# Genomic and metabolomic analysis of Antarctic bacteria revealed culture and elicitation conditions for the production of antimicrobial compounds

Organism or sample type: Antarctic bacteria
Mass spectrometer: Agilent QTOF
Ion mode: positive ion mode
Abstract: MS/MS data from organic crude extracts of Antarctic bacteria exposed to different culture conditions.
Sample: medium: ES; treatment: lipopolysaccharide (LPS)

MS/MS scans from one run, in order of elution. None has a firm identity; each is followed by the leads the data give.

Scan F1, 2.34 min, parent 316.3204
Peak: 54.043, Intensity: 4;
Peak: 55.054, Intensity: 8 [C4H7+];
Peak: 56.047, Intensity: 3;
Peak: 57.070, Intensity: 100 [C4H9+];
Peak: 58.064, Intensity: 5 [C3H8N+];
Peak: 59.077, Intensity: 5;
Peak: 68.050, Intensity: 9 [C4H6N+];
Peak: 70.065, Intensity: 33 [C4H8N+];
Peak: 88.074, Intensity: 11;
Peak: 89.076, Intensity: 8;
Peak: 106.085, Intensity: 7 [C4H12NO2+];
Peak: 160.922, Intensity: 4;
Peak: 214.881, Intensity: 7
[M+H]+ of C19H41NO2; a weak lead is 2-[2-hydroxyethyl(pentadecyl)amino]ethanol, CCCCCCCCCCCCCCCN(CCO)CCO or something close to it. Class: Organonitrogen compounds. Estimated probability 0.54.
Chance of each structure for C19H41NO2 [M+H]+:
2-[2-hydroxyethyl(pentadecyl)amino]ethanol, CCCCCCCCCCCCCCCN(CCO)CCO, p=0.54
other, p=0.46

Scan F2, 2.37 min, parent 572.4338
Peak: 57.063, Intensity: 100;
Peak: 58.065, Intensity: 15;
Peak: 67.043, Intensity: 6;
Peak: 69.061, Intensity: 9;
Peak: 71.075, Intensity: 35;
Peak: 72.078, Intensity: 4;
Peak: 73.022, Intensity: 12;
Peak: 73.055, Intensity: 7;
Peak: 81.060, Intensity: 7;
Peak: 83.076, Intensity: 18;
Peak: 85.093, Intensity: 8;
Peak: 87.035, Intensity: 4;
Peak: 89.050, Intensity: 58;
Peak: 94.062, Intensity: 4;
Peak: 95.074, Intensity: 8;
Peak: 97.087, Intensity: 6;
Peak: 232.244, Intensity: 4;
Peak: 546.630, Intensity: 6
Composition C28H62NO10+; not identified further. A better scan would help confirm this. Some main peaks are unassigned, so the spectrum may be mixed.

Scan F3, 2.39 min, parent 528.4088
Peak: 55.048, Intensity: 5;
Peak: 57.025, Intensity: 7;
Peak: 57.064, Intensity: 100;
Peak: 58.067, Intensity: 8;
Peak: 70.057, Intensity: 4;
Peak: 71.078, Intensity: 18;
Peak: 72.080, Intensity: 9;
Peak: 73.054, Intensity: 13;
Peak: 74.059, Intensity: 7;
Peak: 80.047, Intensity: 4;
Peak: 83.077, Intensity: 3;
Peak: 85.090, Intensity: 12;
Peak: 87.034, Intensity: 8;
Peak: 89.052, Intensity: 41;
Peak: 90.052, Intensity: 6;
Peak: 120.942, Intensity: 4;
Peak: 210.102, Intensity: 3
Tentative composition C26H58NO9+. A better scan would help confirm this. Some main peaks are unassigned, so the spectrum may be mixed.

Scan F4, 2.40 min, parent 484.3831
Peak: 55.053, Intensity: 21 [C4H7+];
Peak: 57.069, Intensity: 100 [C4H9+];
Peak: 71.087, Intensity: 17 [C5H11+];
Peak: 87.042, Intensity: 7;
Peak: 89.059, Intensity: 14 [C4H9O2+];
Peak: 98.102, Intensity: 7;
Peak: 161.986, Intensity: 3;
Peak: 338.690, Intensity: 4;
Peak: 460.199, Intensity: 5
C24H54NO8+; most likely C24H50O8 as [M+NH4]+. No structure assigned. Class: Organooxygen compounds. Estimated probability 0.90.
Chance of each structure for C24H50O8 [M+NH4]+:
CCCCCCCCCCOCCOCCOCCOCCOCCOCCOCCO, p=0.50
CC(C)CCCCCCCOCCOCCOCCOCCOCCOCCOCCO, p=0.05
CCCCCCCCOCCOCCOCCOCCOCCOCCOCCOCC, p=0.04
other, p=0.41

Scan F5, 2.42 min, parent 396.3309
Peak: 55.054, Intensity: 17 [C4H7+];
Peak: 57.069, Intensity: 100 [C4H9+];
Peak: 58.071, Intensity: 5;
Peak: 69.069, Intensity: 8 [C5H9+];
Peak: 71.081, Intensity: 7;
Peak: 81.067, Intensity: 9;
Peak: 83.083, Intensity: 22;
Peak: 89.057, Intensity: 8;
Peak: 105.063, Intensity: 4;
Peak: 117.893, Intensity: 15;
Peak: 146.989, Intensity: 3;
Peak: 156.077, Intensity: 7;
Peak: 330.820, Intensity: 8
C20H46NO6+; most likely C20H42O6 as [M+NH4]+. No structure assigned. Class: Organooxygen compounds. A better scan would help confirm this. Estimated probability 0.71.

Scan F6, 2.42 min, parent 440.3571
Peak: 57.070, Intensity: 100 [C4H9+];
Peak: 58.072, Intensity: 11;
Peak: 61.026, Intensity: 9;
Peak: 69.066, Intensity: 12;
Peak: 71.085, Intensity: 15 [C5H11+];
Peak: 89.054, Intensity: 4;
Peak: 90.059, Intensity: 9;
Peak: 187.807, Intensity: 8;
Peak: 436.860, Intensity: 4
C22H50NO7+; most likely C22H46O7 as [M+NH4]+. No structure assigned. A better scan would help confirm this. Estimated probability 0.71.
Chance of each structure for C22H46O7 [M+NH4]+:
CCCCCCCCCCOCCOCCOCCOCCOCCOCCO, p=0.31
other, p=0.69

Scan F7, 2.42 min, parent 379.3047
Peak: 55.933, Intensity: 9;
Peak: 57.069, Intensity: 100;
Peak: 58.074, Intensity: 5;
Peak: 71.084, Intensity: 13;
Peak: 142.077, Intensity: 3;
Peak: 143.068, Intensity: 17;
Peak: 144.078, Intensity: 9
Small ions: 71.084 C5H11+, 57.069 C4H9+. Candidate ion formulas, none certain: C20H43O6+ (69% of fragment height).

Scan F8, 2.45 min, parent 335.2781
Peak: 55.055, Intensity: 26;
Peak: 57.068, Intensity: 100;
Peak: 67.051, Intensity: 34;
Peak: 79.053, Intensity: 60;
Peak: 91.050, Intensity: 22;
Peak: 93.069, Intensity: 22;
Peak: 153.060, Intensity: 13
Composition C18H39O5+; not identified further. A better scan would help confirm this. Some main peaks are unassigned, so the spectrum may be mixed.

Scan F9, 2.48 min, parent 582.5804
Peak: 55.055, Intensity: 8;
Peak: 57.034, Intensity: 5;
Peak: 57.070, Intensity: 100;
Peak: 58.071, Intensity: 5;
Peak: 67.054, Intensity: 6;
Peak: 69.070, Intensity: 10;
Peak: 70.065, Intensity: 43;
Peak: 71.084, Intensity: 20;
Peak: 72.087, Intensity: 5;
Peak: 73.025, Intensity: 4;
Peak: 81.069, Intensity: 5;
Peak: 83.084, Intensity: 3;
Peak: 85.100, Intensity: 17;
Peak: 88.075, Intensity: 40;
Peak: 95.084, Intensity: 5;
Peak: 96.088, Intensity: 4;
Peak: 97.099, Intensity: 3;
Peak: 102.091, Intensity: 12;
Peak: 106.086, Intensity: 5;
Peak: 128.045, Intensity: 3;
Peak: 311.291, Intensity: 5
Candidate ion formulas, none certain: C37H76NO3+ (88% of fragment height). The first would be C37H75NO3 as [M+H]+. Assuming C37H76NO3+: fragments: 311.291 C20H39O2+, 106.086 C4H12NO2+, 102.091 C5H12NO+, 95.084 C7H11+, 88.075 C4H10NO+, 85.100 C6H13+, 81.069 C6H9+, 71.084 C5H11+, 70.065 C4H8N+, 69.070 C5H9+, 67.054 C5H7+, 57.070 C4H9+, 57.034 C3H5O+, 55.055 C4H7+.

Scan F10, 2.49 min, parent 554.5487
Peak: 55.054, Intensity: 11 [C4H7+];
Peak: 56.051, Intensity: 3;
Peak: 57.069, Intensity: 100 [C4H9+];
Peak: 58.073, Intensity: 3;
Peak: 69.069, Intensity: 9 [C5H9+];
Peak: 70.065, Intensity: 45;
Peak: 71.068, Intensity: 4;
Peak: 71.084, Intensity: 23 [C5H11+];
Peak: 73.028, Intensity: 4;
Peak: 81.070, Intensity: 4;
Peak: 83.084, Intensity: 6 [C6H11+];
Peak: 85.100, Intensity: 5 [C6H13+];
Peak: 88.075, Intensity: 35;
Peak: 89.079, Intensity: 7;
Peak: 95.088, Intensity: 4;
Peak: 102.090, Intensity: 6;
Peak: 104.068, Intensity: 4;
Peak: 106.085, Intensity: 6;
Peak: 107.084, Intensity: 4
Tentative composition C35H72NO3+. Estimated probability 0.88.

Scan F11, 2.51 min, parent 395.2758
Peak: 55.055, Intensity: 9 [C4H7+];
Peak: 57.033, Intensity: 13 [C3H5O+];
Peak: 60.045, Intensity: 8;
Peak: 65.042, Intensity: 15;
Peak: 67.052, Intensity: 3;
Peak: 70.036, Intensity: 6;
Peak: 71.014, Intensity: 5 [C3H3O2+];
Peak: 77.040, Intensity: 31;
Peak: 78.046, Intensity: 17;
Peak: 79.053, Intensity: 26 [C6H7+];
Peak: 80.973, Intensity: 5;
Peak: 85.027, Intensity: 5 [C4H5O2+];
Peak: 87.041, Intensity: 6;
Peak: 91.053, Intensity: 100 [C7H7+];
Peak: 93.068, Intensity: 8 [C7H9+];
Peak: 103.052, Intensity: 24;
Peak: 104.061, Intensity: 12;
Peak: 105.071, Intensity: 9 [C8H9+];
Peak: 108.091, Intensity: 3;
Peak: 115.050, Intensity: 12;
Peak: 117.073, Intensity: 7;
Peak: 119.085, Intensity: 63 [C9H11+];
Peak: 120.086, Intensity: 6;
Peak: 128.069, Intensity: 4;
Peak: 129.057, Intensity: 4;
Peak: 131.062, Intensity: 9;
Peak: 183.090, Intensity: 3;
Peak: 216.068, Intensity: 3
C23H39O5+; most likely C23H38O5 as [M+H]+. No structure assigned. A better scan would help confirm this. Estimated probability 0.71.
Chance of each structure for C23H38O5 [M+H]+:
Gemeprost, CCCCC(C)(C)C(O)C=CC1C(O)CC(=O)C1CCCCC=CC(=O)OC, p=0.18
other, p=0.82

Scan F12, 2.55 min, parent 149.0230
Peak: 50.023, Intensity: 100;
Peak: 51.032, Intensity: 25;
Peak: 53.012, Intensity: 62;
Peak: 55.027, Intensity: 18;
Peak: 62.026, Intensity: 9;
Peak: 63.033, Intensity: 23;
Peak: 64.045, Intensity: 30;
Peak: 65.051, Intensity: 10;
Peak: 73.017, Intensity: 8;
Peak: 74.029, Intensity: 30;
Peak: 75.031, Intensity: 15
Tentative composition C8H5O3+. Some main peaks are unassigned, so the spectrum may be mixed.

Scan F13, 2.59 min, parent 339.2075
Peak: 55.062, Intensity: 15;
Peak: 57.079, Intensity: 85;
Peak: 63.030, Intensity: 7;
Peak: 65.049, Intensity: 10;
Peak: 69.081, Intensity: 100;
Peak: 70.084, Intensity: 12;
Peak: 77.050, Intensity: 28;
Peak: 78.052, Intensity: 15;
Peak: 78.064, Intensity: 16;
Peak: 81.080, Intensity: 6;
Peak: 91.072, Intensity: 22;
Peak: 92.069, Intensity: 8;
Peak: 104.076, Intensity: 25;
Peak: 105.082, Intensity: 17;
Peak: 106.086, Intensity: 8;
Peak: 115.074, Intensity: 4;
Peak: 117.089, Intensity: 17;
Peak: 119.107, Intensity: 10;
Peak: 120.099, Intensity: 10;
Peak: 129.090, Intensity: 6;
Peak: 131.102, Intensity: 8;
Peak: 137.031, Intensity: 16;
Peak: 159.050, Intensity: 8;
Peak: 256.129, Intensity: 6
Tentative composition C21H27N2O2+. A better scan would help confirm this. Some main peaks are unassigned, so the spectrum may be mixed.

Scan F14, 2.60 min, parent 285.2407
Peak: 53.036, Intensity: 15;
Peak: 55.022, Intensity: 5;
Peak: 55.054, Intensity: 100 [C4H7+];
Peak: 57.031, Intensity: 57;
Peak: 57.069, Intensity: 43 [C4H9+];
Peak: 58.034, Intensity: 6;
Peak: 58.074, Intensity: 27;
Peak: 67.054, Intensity: 30 [C5H7+];
Peak: 68.055, Intensity: 17;
Peak: 81.066, Intensity: 28;
Peak: 81.081, Intensity: 9;
Peak: 102.094, Intensity: 10;
Peak: 115.052, Intensity: 6
C17H33O3+; most likely C17H32O3 as [M+H]+. No structure assigned. A better scan would help confirm this. Estimated probability 0.80.

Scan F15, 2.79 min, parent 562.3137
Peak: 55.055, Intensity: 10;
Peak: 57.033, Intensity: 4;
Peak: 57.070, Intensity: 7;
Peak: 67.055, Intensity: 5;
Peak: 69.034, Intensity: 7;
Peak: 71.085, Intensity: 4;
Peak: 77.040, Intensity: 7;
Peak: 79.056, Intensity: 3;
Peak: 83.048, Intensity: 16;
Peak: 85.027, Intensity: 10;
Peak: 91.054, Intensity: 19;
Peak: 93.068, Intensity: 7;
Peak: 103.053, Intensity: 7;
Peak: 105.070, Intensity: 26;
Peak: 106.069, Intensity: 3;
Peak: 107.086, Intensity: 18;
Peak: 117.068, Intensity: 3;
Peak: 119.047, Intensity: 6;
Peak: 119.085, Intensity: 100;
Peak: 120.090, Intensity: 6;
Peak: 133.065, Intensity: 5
Small ions: 107.086 C8H11+, 105.070 C8H9+, 67.055 C5H7+, 57.070 C4H9+, 55.055 C4H7+. Candidate ion formulas, none certain: C34H44NO6+ (93% of fragment height).
